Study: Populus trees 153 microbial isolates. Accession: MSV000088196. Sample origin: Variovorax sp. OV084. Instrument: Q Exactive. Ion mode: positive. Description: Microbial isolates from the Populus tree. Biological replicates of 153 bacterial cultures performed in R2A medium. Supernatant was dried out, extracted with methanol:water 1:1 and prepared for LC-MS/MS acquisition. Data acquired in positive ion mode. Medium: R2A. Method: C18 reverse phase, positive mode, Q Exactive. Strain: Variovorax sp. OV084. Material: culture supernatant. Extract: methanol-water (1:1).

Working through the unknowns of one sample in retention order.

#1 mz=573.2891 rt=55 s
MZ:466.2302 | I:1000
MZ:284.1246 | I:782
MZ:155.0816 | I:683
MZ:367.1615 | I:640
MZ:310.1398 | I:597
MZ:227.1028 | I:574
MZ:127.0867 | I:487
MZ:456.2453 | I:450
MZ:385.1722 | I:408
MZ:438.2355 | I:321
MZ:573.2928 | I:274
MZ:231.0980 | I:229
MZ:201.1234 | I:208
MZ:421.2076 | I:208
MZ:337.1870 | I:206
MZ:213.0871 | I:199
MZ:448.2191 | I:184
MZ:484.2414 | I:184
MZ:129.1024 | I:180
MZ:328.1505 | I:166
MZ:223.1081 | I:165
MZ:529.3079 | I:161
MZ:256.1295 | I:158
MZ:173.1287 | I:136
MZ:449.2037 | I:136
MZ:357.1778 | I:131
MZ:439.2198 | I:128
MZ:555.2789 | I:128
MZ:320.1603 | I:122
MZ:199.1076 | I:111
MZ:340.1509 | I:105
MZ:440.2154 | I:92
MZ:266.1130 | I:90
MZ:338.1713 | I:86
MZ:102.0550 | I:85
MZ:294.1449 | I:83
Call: Neutral losses: H2O to 555.2789. By mass alone: 173.1287 C8H17N2O2+, 155.0816 C7H11N2O2+, 129.1024 C6H13N2O+, 127.0867 C6H11N2O+, 102.0550 C4H8NO2+. Candidate ion formulas, none certain: C24H41N6O10+ (score 0.32, explains 100%).

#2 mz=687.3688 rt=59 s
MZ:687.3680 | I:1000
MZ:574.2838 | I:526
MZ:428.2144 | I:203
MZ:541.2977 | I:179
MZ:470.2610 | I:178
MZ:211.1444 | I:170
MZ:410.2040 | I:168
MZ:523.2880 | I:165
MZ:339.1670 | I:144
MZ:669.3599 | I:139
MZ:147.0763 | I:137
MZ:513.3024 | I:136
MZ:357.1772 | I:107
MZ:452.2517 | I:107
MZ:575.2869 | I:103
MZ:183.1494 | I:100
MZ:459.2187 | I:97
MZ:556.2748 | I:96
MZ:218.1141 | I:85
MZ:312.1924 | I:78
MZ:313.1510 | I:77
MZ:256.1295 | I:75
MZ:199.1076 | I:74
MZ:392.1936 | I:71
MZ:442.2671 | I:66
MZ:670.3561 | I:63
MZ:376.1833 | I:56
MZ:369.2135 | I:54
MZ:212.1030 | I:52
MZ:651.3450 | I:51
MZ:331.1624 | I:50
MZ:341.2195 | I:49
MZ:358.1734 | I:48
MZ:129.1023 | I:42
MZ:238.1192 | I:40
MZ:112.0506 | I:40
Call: Neutral losses: H2O to 669.3599. By mass alone: 147.0763 C5H11N2O3+, 129.1023 C6H13N2O+, 112.0506 C4H6N3O+.

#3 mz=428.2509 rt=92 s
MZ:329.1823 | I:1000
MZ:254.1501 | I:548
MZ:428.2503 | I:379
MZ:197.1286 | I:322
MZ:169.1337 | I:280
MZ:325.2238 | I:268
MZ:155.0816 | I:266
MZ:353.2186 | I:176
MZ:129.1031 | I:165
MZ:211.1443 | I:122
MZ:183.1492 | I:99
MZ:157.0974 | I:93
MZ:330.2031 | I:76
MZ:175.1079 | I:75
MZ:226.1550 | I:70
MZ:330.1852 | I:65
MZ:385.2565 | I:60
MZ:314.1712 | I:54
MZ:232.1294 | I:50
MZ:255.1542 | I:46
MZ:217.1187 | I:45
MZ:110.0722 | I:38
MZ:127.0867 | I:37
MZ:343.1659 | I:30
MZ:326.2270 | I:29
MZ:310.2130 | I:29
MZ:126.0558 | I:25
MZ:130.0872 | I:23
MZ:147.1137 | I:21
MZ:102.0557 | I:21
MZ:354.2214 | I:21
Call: [M+H]+ of C19H33N5O6; a weak lead is CC(C)C(N)C(=O)N1CCCC1C(=O)NCC(=O)NC(C(=O)NCC(=O)O)C(C)C or something close to it. Class: Polypeptides.
Structure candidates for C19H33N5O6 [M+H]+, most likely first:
  CC(C)C(N)C(=O)N1CCCC1C(=O)NCC(=O)NC(C(=O)NCC(=O)O)C(C)C (0.35)
  other (0.65)
Peaks:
  428.2503 C19H34N5O6+ precursor
  353.2186 C17H29N4O4+ loss of C2H5NO2
  330.2031 C15H28N3O5+ loss of C4H6N2O
  329.1823 C14H25N4O5+ loss of C5H9NO
  325.2238 C16H29N4O3+ loss of C3H5NO3
  314.1712 C14H24N3O5+ loss of C5H10N2O
  254.1501 C12H20N3O3+ loss of C7H14N2O3
  232.1294 C9H18N3O4+ loss of C10H16N2O2
  226.1550 C11H20N3O2+
  217.1187 C9H17N2O4+
  211.1443 C11H19N2O2+
  197.1286 C10H17N2O2+
  183.1492 C10H19N2O+
  175.1079 C7H15N2O3+
  169.1337 C9H17N2O+
  157.0974 C7H13N2O2+
  155.0816 C7H11N2O2+
  129.1031 C6H13N2O+

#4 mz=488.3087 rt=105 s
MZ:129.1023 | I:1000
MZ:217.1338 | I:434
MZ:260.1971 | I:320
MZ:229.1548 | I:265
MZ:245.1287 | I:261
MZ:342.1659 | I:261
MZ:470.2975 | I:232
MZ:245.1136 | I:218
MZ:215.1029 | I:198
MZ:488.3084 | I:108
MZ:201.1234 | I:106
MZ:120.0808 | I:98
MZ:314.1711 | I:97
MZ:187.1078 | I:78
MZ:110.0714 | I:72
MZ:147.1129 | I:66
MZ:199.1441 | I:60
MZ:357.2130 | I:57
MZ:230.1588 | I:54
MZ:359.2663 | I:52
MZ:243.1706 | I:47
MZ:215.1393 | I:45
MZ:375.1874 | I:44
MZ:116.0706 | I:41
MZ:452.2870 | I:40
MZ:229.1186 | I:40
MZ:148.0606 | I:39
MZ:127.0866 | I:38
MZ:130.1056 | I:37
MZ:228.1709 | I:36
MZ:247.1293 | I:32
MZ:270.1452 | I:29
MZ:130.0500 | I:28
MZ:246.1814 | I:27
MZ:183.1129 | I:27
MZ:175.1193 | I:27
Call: Ion formula probably C22H42N5O7+.
Peaks:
  488.3084 C22H42N5O7+ precursor
  470.2975 C22H40N5O6+ loss of H2O
  452.2870 C22H38N5O5+ loss of 2 H2O
  375.1874 C15H27N4O7+ loss of C7H15N
  359.2663 C17H35N4O4+ loss of C5H7NO3
  357.2130 C16H29N4O5+ loss of C6H13NO2
  342.1659 C15H24N3O6+ loss of C7H18N2O
  314.1711 C14H24N3O5+ loss of C8H18N2O2
  260.1971 C12H26N3O3+
  245.1287 C14H17N2O2+
  245.1136 C10H17N2O5+
  243.1706 C12H23N2O3+
  229.1548 C11H21N2O3+
  217.1338 C13H17N2O+
  215.1393 C10H19N2O3+
  215.1029 C9H15N2O4+
  201.1234 C9H17N2O3+
  199.1441 C10H19N2O2+
  187.1078 C8H15N2O3+
  147.1129 C6H15N2O2+
  129.1023 C6H13N2O+
  120.0808 C8H10N+
  116.0706 C5H10NO2+
  110.0714 C5H8N3+

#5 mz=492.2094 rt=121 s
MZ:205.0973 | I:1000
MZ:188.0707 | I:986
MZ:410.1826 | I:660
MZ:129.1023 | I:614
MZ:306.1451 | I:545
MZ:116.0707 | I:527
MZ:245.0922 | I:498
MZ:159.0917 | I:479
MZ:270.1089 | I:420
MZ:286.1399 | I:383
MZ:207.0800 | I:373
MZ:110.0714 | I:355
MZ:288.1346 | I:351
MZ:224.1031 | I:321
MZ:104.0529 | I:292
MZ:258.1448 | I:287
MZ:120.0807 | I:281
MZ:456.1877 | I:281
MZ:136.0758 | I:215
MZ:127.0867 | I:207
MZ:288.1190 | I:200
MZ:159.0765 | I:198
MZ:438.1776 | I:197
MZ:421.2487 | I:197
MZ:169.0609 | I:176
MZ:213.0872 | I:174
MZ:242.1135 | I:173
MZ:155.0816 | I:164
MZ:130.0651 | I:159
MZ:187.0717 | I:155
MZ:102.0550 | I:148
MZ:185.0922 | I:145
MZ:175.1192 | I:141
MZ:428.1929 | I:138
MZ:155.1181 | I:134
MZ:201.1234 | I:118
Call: Ion formula probably C22H30N5O8+.
Peaks:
  456.1877 C22H26N5O6+ loss of 2 H2O
  438.1776 C22H24N5O5+ loss of 3 H2O
  428.1929 C21H26N5O5+ loss of CH2O2 + H2O
  306.1451 C15H20N3O4+ loss of C7H10N2O4
  288.1346 C15H18N3O3+
  288.1190 C11H18N3O6+
  286.1399 C12H20N3O5+
  270.1089 C11H16N3O5+
  258.1448 C11H20N3O4+
  245.0922 C13H13N2O3+
  242.1135 C10H16N3O4+
  224.1031 C10H14N3O3+
  213.0872 C9H13N2O4+
  207.0800 C15H11O+
  205.0973 C11H13N2O2+
  201.1234 C9H17N2O3+
  188.0707 C11H10NO2+
  187.0717 C7H11N2O4+
  185.0922 C8H13N2O3+
  175.1192 C6H15N4O2+
  169.0609 C7H9N2O3+
  159.0917 C10H11N2+
  159.0765 C6H11N2O3+
  155.1181 C8H15N2O+
  155.0816 C7H11N2O2+
  136.0758 C8H10NO+
  130.0651 C9H8N+
  129.1023 C6H13N2O+
  127.0867 C6H11N2O+
  120.0807 C8H10N+
  116.0707 C5H10NO2+
  110.0714 C5H8N3+
  102.0550 C4H8NO2+

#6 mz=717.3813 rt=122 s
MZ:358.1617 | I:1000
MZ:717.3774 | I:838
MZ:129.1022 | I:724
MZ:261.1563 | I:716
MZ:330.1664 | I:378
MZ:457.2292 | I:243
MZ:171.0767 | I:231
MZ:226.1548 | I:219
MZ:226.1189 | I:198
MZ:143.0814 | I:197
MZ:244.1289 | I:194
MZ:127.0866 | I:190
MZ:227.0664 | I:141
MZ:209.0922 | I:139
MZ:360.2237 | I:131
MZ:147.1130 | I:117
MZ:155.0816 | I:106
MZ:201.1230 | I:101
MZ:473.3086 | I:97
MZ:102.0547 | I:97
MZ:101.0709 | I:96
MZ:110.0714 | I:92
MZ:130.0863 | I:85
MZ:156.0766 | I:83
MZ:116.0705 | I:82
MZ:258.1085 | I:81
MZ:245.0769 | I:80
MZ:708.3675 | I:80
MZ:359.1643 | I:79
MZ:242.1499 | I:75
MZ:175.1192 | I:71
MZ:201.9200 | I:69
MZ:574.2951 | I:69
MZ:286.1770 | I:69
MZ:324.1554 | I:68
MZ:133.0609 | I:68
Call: Ion C30H53N8O12+, likely [M+H]+ of C30H52N8O12; structure open.
Peaks:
  717.3774 C30H53N8O12+ precursor
  360.2237 C15H30N5O5+
  324.1554 C15H22N3O5+
  258.1085 C10H16N3O5+
  245.0769 C9H13N2O6+
  244.1289 C10H18N3O4+
  242.1499 C11H20N3O3+
  227.0664 C9H11N2O5+
  226.1548 C11H20N3O2+
  226.1189 C10H16N3O3+
  209.0922 C10H13N2O3+
  201.1230 C9H17N2O3+
  175.1192 C6H15N4O2+
  171.0767 C7H11N2O3+
  156.0766 C6H10N3O2+
  155.0816 C7H11N2O2+
  147.1130 C6H15N2O2+
  143.0814 C6H11N2O2+
  133.0609 C4H9N2O3+
  130.0863 C6H12NO2+
  129.1022 C6H13N2O+
  127.0866 C6H11N2O+
  116.0705 C5H10NO2+
  110.0714 C5H8N3+
  102.0547 C4H8NO2+
  101.0709 C4H9N2O+

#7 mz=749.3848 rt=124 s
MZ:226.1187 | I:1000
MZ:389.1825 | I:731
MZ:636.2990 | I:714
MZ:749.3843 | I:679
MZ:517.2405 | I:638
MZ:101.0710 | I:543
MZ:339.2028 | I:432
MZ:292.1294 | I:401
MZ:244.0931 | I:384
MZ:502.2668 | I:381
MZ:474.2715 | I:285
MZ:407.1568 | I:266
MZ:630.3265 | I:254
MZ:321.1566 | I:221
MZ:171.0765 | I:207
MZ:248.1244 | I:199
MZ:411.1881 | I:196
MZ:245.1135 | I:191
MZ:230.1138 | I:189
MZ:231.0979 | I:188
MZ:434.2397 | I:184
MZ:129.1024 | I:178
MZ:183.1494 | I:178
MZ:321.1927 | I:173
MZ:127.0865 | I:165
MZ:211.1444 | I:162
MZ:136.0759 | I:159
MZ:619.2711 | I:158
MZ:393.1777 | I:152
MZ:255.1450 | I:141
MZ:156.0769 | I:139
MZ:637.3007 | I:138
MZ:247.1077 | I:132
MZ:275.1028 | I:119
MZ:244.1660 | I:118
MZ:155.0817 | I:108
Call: By mass alone: 171.0765 C7H11N2O3+, 156.0769 C6H10N3O2+, 155.0817 C7H11N2O2+, 136.0759 C8H10NO+, 129.1024 C6H13N2O+, 127.0865 C6H11N2O+, 101.0710 C4H9N2O+. Possible markers: 136.0759 (tyrosine immonium).

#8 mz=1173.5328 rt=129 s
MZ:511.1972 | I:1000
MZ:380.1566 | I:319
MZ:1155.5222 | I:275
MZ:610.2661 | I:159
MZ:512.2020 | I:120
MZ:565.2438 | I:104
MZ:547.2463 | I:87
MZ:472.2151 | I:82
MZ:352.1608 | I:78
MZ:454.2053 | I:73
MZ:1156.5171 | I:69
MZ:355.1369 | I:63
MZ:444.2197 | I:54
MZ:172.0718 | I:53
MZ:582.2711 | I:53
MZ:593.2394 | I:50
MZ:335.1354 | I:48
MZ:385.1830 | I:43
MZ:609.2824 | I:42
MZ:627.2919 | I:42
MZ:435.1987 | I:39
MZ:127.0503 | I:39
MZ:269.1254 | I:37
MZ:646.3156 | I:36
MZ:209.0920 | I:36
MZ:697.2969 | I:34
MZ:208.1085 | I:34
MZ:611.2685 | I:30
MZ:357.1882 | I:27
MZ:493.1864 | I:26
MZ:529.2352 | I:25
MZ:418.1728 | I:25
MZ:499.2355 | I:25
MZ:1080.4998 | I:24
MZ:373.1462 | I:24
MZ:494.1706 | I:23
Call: Neutral losses: H2O to 1155.5222. By mass alone: 172.0718 C6H10N3O3+.

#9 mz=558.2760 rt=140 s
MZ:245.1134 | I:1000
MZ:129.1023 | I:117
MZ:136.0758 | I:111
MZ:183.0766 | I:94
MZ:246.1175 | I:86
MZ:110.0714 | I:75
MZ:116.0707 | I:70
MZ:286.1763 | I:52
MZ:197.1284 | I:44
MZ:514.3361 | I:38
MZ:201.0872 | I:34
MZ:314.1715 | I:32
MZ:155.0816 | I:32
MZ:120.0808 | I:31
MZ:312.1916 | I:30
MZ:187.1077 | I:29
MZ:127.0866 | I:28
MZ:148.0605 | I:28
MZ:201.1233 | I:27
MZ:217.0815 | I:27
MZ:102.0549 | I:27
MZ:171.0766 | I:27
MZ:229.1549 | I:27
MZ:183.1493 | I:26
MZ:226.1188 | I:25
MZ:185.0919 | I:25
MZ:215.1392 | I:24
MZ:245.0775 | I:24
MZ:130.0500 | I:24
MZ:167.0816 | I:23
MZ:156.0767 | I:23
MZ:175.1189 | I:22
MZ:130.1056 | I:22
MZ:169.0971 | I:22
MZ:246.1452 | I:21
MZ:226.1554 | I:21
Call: By mass alone: 136.0758 C8H10NO+, 129.1023 C6H13N2O+, 116.0707 C5H10NO2+, 110.0714 C5H8N3+.

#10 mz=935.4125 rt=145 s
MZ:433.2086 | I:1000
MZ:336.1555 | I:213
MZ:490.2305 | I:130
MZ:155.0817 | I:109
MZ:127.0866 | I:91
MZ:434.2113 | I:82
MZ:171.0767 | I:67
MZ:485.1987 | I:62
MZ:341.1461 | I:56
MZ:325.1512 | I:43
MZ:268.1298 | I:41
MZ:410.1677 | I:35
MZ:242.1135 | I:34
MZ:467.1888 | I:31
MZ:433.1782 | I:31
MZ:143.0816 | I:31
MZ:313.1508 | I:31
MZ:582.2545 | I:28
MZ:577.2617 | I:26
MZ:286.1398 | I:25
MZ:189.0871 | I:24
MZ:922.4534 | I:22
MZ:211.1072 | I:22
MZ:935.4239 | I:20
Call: By mass alone: 171.0767 C7H11N2O3+, 155.0817 C7H11N2O2+, 127.0866 C6H11N2O+.

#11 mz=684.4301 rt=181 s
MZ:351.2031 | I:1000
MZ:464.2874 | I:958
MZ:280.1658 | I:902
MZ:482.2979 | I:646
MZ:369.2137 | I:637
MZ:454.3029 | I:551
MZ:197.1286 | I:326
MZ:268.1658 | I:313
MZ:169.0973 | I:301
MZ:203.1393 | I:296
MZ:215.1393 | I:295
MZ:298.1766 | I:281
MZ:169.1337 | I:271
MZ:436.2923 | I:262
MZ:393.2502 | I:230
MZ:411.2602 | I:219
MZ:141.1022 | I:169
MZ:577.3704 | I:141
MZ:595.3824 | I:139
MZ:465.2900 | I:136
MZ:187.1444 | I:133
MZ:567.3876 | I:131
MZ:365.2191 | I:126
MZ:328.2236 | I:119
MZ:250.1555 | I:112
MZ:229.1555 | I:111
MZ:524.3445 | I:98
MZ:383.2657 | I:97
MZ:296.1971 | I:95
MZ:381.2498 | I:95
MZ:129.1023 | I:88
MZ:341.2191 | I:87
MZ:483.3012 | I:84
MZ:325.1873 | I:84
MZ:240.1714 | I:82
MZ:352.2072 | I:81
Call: Ion formula probably C30H59N7NaO9+. This ion alone may not settle the call.
Peaks:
  595.3824 C29H51N6O7+ loss of CH8NNaO2
  567.3876 C28H51N6O6+ loss of C2H8NNaO3
  482.2979 C23H40N5O6+
  464.2874 C22H42NO9+
  296.1971 C15H26N3O3+
  280.1658 C14H22N3O3+
  268.1658 C13H22N3O3+
  250.1555 C13H20N3O2+
  240.1714 C12H22N3O2+
  229.1555 C11H21N2O3+
  215.1393 C10H19N2O3+
  203.1393 C9H19N2O3+
  197.1286 C10H17N2O2+
  187.1444 C9H19N2O2+
  169.1337 C9H17N2O+
  169.0973 C8H13N2O2+
  141.1022 C7H13N2O+
  129.1023 C6H13N2O+

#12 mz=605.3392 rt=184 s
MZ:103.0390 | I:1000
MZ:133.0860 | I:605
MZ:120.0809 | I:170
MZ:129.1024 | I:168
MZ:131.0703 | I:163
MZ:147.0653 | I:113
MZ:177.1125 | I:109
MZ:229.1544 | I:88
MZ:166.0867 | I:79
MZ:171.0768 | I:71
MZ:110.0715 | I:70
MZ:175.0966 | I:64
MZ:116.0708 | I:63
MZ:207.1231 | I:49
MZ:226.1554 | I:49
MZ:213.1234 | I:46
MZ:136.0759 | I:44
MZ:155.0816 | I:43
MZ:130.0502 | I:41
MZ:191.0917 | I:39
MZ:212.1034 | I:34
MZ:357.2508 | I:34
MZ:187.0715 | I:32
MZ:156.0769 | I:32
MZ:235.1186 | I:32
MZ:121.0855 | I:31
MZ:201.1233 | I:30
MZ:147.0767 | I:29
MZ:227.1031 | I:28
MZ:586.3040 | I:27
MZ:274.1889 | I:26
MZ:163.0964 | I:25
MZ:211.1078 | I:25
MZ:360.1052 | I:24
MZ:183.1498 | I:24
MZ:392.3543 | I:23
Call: By mass alone: 171.0768 C7H11N2O3+, 166.0867 C9H12NO2+, 147.0653 C6H11O4+, 133.0860 C6H13O3+, 131.0703 C6H11O3+, 129.1024 C6H13N2O+, 120.0809 C8H10N+, 116.0708 C5H10NO2+, 110.0715 C5H8N3+, 103.0390 C4H7O3+. Possible markers: 133.0860 (polyethylene glycol unit), 120.0809 (phenylalanine immonium). Candidate ion formulas, none certain: C27H49N4O11+ (score 0.29, explains 100%).

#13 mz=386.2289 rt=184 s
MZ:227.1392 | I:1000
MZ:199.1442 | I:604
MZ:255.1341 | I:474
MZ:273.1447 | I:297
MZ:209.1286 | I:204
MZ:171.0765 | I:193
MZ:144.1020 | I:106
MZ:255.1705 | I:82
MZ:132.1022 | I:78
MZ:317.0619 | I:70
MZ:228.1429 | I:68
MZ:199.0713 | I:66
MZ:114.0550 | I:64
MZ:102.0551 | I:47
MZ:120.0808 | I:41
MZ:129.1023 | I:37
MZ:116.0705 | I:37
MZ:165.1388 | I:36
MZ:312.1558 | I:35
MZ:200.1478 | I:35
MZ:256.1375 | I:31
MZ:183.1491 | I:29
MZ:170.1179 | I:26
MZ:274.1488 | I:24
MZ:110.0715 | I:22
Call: Ion C18H32N3O6+, likely [M+H]+ of C18H31N3O6; structure open.
Peaks:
  273.1447 C12H21N2O5+ loss of C6H11NO
  255.1705 C13H23N2O3+ loss of C5H9NO3
  255.1341 C12H19N2O4+ loss of C6H13NO2
  227.1392 C11H19N2O3+ loss of C7H13NO3
  209.1286 C11H17N2O2+ loss of C7H15NO4
  199.1442 C10H19N2O2+ loss of C8H13NO4
  199.0713 C8H11N2O4+ loss of C10H21NO2
  171.0765 C7H11N2O3+
  144.1020 C7H14NO2+
  132.1022 C6H14NO2+
  120.0808 C8H10N+
  114.0550 C5H8NO2+
  102.0551 C4H8NO2+

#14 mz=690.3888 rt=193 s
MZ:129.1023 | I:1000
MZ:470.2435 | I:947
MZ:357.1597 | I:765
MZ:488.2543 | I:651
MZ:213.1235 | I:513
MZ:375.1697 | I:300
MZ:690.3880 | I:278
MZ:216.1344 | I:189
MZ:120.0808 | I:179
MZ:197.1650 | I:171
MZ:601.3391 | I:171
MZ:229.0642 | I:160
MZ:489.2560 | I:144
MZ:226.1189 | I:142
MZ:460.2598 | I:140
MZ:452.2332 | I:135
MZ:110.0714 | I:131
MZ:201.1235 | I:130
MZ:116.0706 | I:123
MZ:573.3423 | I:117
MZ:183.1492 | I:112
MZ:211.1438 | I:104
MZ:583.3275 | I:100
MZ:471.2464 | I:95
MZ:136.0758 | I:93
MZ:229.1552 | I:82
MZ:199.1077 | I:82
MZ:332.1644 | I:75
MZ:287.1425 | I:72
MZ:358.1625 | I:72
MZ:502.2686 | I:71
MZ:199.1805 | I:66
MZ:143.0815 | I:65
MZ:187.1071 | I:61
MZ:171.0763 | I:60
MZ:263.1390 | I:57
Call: By mass alone: 171.0763 C7H11N2O3+, 143.0815 C6H11N2O2+, 136.0758 C8H10NO+, 129.1023 C6H13N2O+, 120.0808 C8H10N+, 116.0706 C5H10NO2+, 110.0714 C5H8N3+. Possible markers: 120.0808 (phenylalanine immonium).

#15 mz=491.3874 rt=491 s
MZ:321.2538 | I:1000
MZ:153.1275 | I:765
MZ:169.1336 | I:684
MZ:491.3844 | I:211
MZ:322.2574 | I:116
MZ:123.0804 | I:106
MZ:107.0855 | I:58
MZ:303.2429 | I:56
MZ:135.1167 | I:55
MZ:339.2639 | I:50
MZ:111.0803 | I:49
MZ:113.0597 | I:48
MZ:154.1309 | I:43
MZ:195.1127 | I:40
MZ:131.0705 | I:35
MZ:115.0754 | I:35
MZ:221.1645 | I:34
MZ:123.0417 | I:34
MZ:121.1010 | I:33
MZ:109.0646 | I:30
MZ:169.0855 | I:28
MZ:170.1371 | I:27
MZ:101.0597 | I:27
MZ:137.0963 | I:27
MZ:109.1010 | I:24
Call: By mass alone: 169.1336 C9H17N2O+, 153.1275 C10H17O+, 135.1167 C10H15+, 123.0804 C8H11O+, 107.0855 C8H11+.
